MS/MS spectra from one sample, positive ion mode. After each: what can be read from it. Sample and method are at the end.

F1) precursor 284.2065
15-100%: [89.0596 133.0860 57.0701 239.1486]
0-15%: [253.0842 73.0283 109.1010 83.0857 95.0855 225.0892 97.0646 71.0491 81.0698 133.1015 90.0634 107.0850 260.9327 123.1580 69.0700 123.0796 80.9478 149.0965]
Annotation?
C12H30NO6+; most likely C12H26O6 as [M+NH4]+. No structure assigned. Confidence 0.72. It comes off at 193 s.
Peaks: 57.0701 C4H9+; 69.0700 C5H9+; 71.0491 C4H7O+; 73.0283 C3H5O2+; 81.0698 C6H9+; 83.0857 C6H11+; 89.0596 C4H9O2+; 95.0855 C7H11+; 97.0646 C6H9O+; 107.0850 C8H11+; 109.1010 C8H13+; 123.0796 C8H11O+; 133.0860 C6H13O3+; 133.1015 C10H13+; 239.1486 C10H23O6+ loss of C2H7N

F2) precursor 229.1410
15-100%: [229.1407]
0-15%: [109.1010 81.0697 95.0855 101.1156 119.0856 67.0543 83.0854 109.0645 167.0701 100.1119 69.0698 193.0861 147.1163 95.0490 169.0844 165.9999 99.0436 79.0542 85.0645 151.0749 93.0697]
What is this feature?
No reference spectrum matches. No confident formula. By mass alone: 100.1119 C6H14N+, 99.0436 C5H7O2+. It comes off at 194 s.

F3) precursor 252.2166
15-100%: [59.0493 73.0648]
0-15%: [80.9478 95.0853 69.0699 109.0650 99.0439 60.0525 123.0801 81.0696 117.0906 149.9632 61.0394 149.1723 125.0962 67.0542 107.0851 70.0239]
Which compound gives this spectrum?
C12H30NO4+; most likely C12H26O4 as [M+NH4]+. No structure assigned. This scan alone may not settle the call. Confidence 0.86. It comes off at 195 s.
Peaks: 59.0493 C3H7O+; 67.0542 C5H7+; 69.0699 C5H9+; 73.0648 C4H9O+; 81.0696 C6H9+; 95.0853 C7H11+; 99.0439 C5H7O2+; 107.0851 C8H11+; 109.0650 C7H9O+; 117.0906 C6H13O2+; 123.0801 C8H11O+; 125.0962 C8H13O+

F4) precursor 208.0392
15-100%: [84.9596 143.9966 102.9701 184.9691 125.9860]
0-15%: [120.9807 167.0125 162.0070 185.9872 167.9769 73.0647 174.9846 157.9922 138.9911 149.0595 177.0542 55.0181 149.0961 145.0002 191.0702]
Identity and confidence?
Likely calcium adduct ion: CaC7H10N3O2+. Confidence 0.66. It comes off at 195 s.

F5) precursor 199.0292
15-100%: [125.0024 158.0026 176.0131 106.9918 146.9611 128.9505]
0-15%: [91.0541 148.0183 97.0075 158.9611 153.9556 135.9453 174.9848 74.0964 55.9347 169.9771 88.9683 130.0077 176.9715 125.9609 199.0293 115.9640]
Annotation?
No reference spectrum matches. No confident formula. It comes off at 196 s.

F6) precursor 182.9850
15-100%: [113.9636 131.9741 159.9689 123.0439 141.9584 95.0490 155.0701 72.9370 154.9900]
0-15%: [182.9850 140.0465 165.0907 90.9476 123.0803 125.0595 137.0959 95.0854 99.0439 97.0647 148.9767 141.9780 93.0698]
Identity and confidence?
Likely iron adduct ion: FeC5H7N2O2+. Confidence 0.88. It comes off at 197 s.

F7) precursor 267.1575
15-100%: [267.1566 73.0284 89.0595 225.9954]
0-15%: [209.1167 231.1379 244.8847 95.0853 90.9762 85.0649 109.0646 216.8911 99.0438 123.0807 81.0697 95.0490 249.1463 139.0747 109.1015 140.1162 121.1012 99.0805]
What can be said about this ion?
Tentative composition C13H24NaO4+. May be an in-source fragment. Confidence 0.71. It comes off at 197 s.
Peaks: 73.0284 C3H5O2+; 81.0697 C6H9+; 85.0649 C5H9O+; 89.0595 C4H9O2+; 95.0490 C6H7O+; 95.0853 C7H11+; 99.0438 C5H7O2+; 99.0805 C6H11O+; 109.0646 C7H9O+; 109.1015 C8H13+; 121.1012 C9H13+; 123.0807 C8H11O+; 139.0747 C8H11O2+; 249.1463 C13H22NaO3+ loss of H2O; 267.1566 precursor

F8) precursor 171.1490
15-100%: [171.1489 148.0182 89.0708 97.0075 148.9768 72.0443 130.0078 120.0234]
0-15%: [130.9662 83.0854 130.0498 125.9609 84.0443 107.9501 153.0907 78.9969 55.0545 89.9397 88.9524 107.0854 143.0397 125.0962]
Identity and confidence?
Tentative composition C9H19N2O+. This scan alone may not settle the call. Some main peaks are unassigned, so the spectrum may be mixed. It comes off at 198 s.

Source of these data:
Mass spectrometer: Q Exactive
Method: C18 positive ESI Q Exactive Plus
Run type: blank
Title: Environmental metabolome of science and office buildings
Keywords: built environment
MassIVE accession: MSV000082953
